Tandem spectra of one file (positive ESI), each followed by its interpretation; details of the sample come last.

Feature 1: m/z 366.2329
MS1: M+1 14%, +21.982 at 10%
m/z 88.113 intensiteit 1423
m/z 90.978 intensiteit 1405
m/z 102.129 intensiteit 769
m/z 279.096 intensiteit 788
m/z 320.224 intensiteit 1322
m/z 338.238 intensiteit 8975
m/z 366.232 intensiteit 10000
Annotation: Tentative formulas, best first: C17H36NO5S+, score 0.17. By mass alone: 102.129 C6H16N+, 88.113 C5H14N+. Observed at 3.5 min. Energy setting: 25.

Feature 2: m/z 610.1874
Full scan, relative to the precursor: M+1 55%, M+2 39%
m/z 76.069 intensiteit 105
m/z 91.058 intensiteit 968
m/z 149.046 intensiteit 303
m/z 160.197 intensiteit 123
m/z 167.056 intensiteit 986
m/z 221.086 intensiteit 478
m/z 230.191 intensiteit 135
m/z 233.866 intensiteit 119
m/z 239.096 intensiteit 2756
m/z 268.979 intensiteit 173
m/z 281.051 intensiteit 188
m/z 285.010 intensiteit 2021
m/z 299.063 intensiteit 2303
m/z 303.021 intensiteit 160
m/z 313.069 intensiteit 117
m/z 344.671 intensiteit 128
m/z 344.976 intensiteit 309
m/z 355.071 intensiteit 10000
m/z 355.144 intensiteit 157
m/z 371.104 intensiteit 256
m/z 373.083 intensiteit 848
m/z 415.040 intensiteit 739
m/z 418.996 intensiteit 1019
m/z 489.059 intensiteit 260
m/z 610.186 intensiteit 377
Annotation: Reads as siloxane background ion. Estimated probability 0.95. Observed at 3.5 min. Energy setting: 25.

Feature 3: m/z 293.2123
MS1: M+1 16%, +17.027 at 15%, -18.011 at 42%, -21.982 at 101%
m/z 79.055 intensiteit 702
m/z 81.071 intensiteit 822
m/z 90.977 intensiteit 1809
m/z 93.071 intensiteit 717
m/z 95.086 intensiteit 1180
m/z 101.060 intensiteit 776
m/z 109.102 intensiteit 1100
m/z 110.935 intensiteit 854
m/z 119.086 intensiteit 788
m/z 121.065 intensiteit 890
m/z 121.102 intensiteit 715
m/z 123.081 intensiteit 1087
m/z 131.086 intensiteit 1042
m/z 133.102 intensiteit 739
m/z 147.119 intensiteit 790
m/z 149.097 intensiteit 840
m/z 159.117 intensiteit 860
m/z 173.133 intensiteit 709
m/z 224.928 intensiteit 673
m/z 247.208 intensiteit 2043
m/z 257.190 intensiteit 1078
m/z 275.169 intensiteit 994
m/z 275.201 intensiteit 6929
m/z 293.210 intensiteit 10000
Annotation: Precursor loses CH2O2 to 247.208. By mass alone: 173.133 C13H17+, 121.102 C9H13+, 109.102 C8H13+, 95.086 C7H11+, 93.071 C7H9+, 81.071 C6H9+, 79.055 C6H7+. Observed at 3.5 min. Energy setting: 25.

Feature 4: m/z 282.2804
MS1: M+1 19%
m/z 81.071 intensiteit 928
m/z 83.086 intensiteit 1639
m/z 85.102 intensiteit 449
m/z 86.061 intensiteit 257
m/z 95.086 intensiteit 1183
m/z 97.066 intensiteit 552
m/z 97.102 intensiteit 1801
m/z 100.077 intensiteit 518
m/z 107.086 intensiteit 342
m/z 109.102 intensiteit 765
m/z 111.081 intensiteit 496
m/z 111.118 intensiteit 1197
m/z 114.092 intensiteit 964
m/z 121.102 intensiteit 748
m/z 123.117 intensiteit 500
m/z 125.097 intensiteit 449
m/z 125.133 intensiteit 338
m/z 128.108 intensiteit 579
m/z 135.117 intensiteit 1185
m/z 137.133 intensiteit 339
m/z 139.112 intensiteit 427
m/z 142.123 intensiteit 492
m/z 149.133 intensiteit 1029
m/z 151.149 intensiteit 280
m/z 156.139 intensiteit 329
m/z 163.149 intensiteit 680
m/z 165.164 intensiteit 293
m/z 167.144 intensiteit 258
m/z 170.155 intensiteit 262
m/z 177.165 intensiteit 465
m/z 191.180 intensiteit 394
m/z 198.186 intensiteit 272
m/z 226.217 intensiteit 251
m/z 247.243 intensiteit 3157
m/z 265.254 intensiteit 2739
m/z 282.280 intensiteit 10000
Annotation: Ion formula C18H36NO+; adduct and structure open. Estimated probability 1.00. Observed at 3.5 min. Energy setting: 25.
Peak formulas, by exact mass: 81.071 C6H9+; 83.086 C6H11+ (C12H25NO lost); 85.102 C6H13+ (C12H23NO lost); 86.061 C4H8NO+ (C14H28 lost); 95.086 C7H11+ (C11H25NO lost); 97.066 C6H9O+ (C12H27N lost); 97.102 C7H13+ (C11H23NO lost); 100.077 C5H10NO+ (C13H26 lost); 107.086 C8H11+ (C10H25NO lost); 109.102 C8H13+ (C10H23NO lost); 111.081 C7H11O+ (C11H25N lost); 111.118 C8H15+ (C10H21NO lost); 114.092 C6H12NO+ (C12H24 lost); 121.102 C9H13+ (C9H23NO lost); 123.117 C9H15+ (C9H21NO lost); 125.097 C8H13O+ (C10H23N lost); 125.133 C9H17+ (C9H19NO lost); 128.108 C7H14NO+ (C11H22 lost); 135.117 C10H15+ (C8H21NO lost); 137.133 C10H17+ (C8H19NO lost); 139.112 C9H15O+ (C9H21N lost); 142.123 C8H16NO+ (C10H20 lost); 149.133 C11H17+ (C7H19NO lost); 151.149 C11H19+ (C7H17NO lost); 156.139 C9H18NO+ (C9H18 lost); 165.164 C12H21+ (C6H15NO lost); 167.144 C11H19O+ (C7H17N lost); 170.155 C10H20NO+ (C8H16 lost); 198.186 C12H24NO+ (C6H12 lost); 282.280 precursor

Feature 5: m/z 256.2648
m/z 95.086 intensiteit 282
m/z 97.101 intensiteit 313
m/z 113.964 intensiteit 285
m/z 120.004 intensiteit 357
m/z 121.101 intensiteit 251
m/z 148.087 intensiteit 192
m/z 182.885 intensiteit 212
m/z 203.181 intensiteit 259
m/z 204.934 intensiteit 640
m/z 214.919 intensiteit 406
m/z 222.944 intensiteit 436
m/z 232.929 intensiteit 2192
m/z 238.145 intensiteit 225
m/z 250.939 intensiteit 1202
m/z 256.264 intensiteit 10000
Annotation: Reads as inorganic or metal-containing ion. Estimated probability 0.80. The spectrum may be mixed. Observed at 3.5 min. Energy setting: 25.

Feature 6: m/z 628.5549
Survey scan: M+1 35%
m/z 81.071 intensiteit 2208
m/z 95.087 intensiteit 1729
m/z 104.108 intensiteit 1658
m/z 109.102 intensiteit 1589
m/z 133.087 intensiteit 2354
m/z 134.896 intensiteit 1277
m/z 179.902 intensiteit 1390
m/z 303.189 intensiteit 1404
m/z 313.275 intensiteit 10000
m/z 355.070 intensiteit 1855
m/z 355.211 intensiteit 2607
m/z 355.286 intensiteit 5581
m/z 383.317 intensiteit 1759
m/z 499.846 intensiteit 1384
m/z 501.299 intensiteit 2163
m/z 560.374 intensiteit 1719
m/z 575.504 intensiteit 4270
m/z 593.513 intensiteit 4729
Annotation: Ion formula C37H74NO6+; adduct and structure open. This scan alone may not settle the call. Observed at 3.5 min. Energy setting: 25.

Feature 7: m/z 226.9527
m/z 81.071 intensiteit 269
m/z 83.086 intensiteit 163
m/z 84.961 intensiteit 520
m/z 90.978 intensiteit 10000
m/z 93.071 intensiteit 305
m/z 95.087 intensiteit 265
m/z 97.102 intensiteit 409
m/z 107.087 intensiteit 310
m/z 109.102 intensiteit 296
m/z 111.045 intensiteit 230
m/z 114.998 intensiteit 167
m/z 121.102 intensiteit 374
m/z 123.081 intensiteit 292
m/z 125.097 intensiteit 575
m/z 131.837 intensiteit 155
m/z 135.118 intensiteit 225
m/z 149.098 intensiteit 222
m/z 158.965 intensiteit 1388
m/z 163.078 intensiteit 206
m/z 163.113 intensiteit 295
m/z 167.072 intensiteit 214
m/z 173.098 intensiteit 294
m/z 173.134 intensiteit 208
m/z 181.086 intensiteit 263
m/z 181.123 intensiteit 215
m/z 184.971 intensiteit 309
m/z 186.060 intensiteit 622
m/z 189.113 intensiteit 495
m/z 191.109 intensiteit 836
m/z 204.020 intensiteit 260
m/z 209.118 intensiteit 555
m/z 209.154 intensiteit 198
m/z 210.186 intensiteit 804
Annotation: Probably not a sample metabolite as such: salt cluster ion, C3HO4F3Na3+. Estimated probability 0.97. The spectrum may be mixed. Observed at 3.5 min. Energy setting: 25.

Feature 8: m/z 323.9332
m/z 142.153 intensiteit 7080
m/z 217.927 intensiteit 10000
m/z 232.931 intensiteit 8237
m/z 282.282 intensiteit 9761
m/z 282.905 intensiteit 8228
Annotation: Reads as inorganic or metal-containing ion. Estimated probability 0.65. Observed at 3.5 min. Energy setting: 25.

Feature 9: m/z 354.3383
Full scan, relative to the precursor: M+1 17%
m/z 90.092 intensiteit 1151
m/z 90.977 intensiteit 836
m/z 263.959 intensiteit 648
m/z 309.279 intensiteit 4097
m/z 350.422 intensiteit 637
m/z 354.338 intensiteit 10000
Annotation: Ion formula C22H44NO2+; adduct and structure open. This scan alone may not settle the call. Observed at 3.5 min. Energy setting: 25.

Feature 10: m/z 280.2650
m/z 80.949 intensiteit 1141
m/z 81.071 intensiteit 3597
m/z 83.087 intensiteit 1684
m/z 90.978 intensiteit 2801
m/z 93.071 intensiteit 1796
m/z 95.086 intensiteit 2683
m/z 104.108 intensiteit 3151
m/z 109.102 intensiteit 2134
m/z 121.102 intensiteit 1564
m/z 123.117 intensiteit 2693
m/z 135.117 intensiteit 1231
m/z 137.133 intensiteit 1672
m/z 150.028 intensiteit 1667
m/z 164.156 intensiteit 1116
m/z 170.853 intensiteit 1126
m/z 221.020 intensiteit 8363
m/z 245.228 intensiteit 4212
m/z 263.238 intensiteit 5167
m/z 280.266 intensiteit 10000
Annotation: Best ion formula, uncertain: C18H34NO+. Estimated probability 0.87. The spectrum may be mixed. Observed at 3.5 min. Energy setting: 25.
Peak formulas, by exact mass: 81.071 C6H9+ (C12H25NO lost); 83.087 C6H11+ (C12H23NO lost); 93.071 C7H9+ (C11H25NO lost); 95.086 C7H11+ (C11H23NO lost); 104.108 C5H14NO+ (C13H20 lost); 109.102 C8H13+ (C10H21NO lost); 121.102 C9H13+ (C9H21NO lost); 123.117 C9H15+ (C9H19NO lost); 135.117 C10H15+ (C8H19NO lost); 137.133 C10H17+ (C8H17NO lost); 245.228 C18H29+ (H2O + NH3 lost); 280.266 precursor

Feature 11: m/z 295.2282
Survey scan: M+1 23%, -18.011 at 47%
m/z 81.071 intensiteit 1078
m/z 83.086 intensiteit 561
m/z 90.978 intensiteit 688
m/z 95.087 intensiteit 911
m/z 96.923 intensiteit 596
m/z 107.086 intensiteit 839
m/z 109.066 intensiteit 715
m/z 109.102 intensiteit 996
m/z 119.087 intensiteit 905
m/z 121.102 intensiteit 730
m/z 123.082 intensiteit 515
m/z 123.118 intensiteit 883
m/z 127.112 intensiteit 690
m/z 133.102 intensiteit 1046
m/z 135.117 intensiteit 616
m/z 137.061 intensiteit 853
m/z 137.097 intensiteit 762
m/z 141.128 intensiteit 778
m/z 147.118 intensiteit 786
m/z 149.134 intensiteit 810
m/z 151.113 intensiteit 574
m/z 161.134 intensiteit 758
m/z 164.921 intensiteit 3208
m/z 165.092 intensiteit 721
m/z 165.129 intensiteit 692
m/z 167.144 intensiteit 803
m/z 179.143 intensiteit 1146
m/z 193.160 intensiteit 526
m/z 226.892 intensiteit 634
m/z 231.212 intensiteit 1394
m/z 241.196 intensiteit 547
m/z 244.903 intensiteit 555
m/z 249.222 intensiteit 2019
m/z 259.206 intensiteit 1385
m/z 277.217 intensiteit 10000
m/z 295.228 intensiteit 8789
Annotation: Ion formula C18H31O3+; adduct and structure open. Observed at 3.5 min. Energy setting: 25.

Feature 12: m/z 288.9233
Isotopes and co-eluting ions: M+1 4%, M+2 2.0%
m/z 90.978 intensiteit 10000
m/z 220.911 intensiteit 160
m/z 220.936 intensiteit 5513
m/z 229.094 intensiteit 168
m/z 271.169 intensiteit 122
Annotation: Reads as inorganic or metal-containing ion. This scan alone may not settle the call. Estimated probability 0.78. Observed at 3.5 min. Energy setting: 25.

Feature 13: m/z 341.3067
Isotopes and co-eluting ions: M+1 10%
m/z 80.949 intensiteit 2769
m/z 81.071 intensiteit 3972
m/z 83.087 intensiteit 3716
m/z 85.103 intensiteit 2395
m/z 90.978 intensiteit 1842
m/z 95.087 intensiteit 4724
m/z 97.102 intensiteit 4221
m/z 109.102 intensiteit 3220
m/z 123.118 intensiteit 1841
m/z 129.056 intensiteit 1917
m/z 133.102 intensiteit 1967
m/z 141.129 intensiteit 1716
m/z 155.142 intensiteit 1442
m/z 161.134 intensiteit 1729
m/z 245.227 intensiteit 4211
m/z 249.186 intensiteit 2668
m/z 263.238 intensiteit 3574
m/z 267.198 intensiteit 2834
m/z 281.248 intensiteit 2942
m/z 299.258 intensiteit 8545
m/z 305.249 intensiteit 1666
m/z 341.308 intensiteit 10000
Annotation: Best ion formula, uncertain: C21H41O3+. Observed at 3.5 min. Energy setting: 25.

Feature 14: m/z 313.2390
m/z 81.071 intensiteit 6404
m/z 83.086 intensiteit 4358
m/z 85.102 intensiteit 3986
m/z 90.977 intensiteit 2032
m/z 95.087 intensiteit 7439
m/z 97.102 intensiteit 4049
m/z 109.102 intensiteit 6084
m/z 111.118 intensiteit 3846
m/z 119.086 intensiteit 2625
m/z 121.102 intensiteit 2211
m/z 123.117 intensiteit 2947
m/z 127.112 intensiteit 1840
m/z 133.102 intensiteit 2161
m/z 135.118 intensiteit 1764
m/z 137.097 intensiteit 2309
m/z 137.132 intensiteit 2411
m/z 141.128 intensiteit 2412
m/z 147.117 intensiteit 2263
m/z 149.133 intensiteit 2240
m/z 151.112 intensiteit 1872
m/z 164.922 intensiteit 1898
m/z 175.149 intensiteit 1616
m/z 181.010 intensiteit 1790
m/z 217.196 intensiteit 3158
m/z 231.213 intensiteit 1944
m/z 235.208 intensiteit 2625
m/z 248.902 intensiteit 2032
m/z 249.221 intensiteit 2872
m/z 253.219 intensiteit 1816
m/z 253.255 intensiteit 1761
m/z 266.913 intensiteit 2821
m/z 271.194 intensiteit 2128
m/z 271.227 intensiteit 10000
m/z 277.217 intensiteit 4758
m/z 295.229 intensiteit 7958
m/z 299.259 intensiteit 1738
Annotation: Ion formula C18H33O4+; adduct and structure open. Estimated probability 0.98. The spectrum may be mixed. Observed at 3.5 min. Energy setting: 25.
Peak formulas, by exact mass: 81.071 C6H9+; 83.086 C6H11+; 85.102 C6H13+; 95.087 C7H11+; 97.102 C7H13+; 109.102 C8H13+; 111.118 C8H15+; 119.086 C9H11+ (C9H22O4 lost); 121.102 C9H13+ (C9H20O4 lost); 123.117 C9H15+ (C9H18O4 lost); 127.112 C8H15O+ (C10H18O3 lost); 133.102 C10H13+ (C8H20O4 lost); 135.118 C10H15+ (C8H18O4 lost); 137.097 C9H13O+ (C9H20O3 lost); 141.128 C9H17O+ (C9H16O3 lost); 147.117 C11H15+ (C7H18O4 lost); 149.133 C11H17+ (C7H16O4 lost); 151.112 C10H15O+ (C8H18O3 lost); 217.196 C16H25+ (C2H8O4 lost); 231.213 C17H27+ (CH6O4 lost); 235.208 C16H27O+ (C2H6O3 lost); 253.219 C16H29O2+ (C2H4O2 lost); 295.229 C18H31O3+ (H2O lost)

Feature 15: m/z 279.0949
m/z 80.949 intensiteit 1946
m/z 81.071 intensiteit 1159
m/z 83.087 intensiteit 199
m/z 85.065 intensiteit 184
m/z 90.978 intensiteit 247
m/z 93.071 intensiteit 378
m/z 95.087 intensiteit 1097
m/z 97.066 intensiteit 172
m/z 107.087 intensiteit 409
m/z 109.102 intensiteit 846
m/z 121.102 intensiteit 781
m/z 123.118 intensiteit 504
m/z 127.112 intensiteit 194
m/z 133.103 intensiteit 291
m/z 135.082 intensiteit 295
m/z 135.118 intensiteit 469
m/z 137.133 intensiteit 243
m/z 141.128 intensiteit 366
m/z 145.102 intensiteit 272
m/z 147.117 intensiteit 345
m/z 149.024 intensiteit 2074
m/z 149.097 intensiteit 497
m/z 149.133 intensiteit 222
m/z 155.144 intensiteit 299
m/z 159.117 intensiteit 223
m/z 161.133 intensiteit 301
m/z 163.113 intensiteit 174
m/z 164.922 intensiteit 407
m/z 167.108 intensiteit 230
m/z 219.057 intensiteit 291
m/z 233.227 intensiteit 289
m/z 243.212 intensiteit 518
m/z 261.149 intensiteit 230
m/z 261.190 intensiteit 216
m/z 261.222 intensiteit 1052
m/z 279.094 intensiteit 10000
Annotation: By mass alone: 97.066 C6H9O+, 95.087 C7H11+, 93.071 C7H9+, 85.065 C5H9O+, 83.087 C6H11+, 81.071 C6H9+. The spectrum may be mixed. Observed at 3.5 min. Energy setting: 25.

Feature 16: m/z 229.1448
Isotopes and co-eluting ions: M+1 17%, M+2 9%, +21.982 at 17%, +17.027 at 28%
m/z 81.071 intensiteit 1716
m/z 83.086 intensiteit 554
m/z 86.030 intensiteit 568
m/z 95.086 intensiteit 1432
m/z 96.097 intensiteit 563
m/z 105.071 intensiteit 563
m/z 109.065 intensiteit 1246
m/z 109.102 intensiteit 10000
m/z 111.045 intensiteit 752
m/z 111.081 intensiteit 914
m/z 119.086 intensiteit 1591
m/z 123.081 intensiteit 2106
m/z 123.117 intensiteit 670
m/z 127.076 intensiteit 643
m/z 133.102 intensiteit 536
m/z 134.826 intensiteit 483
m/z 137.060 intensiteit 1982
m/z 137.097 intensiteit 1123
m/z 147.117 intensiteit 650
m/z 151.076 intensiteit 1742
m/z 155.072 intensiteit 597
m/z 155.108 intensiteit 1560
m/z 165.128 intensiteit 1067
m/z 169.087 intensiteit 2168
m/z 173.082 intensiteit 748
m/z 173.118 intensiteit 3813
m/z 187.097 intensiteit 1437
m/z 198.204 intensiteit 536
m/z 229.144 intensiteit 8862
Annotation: Tentative formulas, best first: C12H21O4+, score 0.76. The first would be C12H20O4 as [M+H]+. Under C12H21O4+: main product ions: 187.097 C9H15O4+, 173.118 C9H17O3+, 173.082 C8H13O4+, 169.087 C9H13O3+, 165.128 C11H17O+, 155.108 C9H15O2+, 155.072 C8H11O3+, 151.076 C9H11O2+, 137.097 C9H13O+, 133.102 C10H13+, 127.076 C7H11O2+, 123.117 C9H15+, 123.081 C8H11O+, 119.086 C9H11+, 111.081 C7H11O+, 111.045 C6H7O2+, 109.102 C8H13+, 109.065 C7H9O+, 105.071 C8H9+, 95.086 C7H11+, 83.086 C6H11+, 81.071 C6H9+. Precursor loses C3H6 to 187.097, CH2O2 + H2O to 165.128. Observed at 3.5 min. Energy setting: 25.

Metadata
Source: Mus musculus
Acquired on: Thermo Q Exactive Plus Orbitrap
This injection: genotype: wild type; time: 16 weeks; material: liver; method: positive mode, reversed phase C18; treatment: normal diet; chromatography: Reversed phase; ACQUITY UPLC CSH C18 (100 x 2.1mm,1.7um)
Dataset: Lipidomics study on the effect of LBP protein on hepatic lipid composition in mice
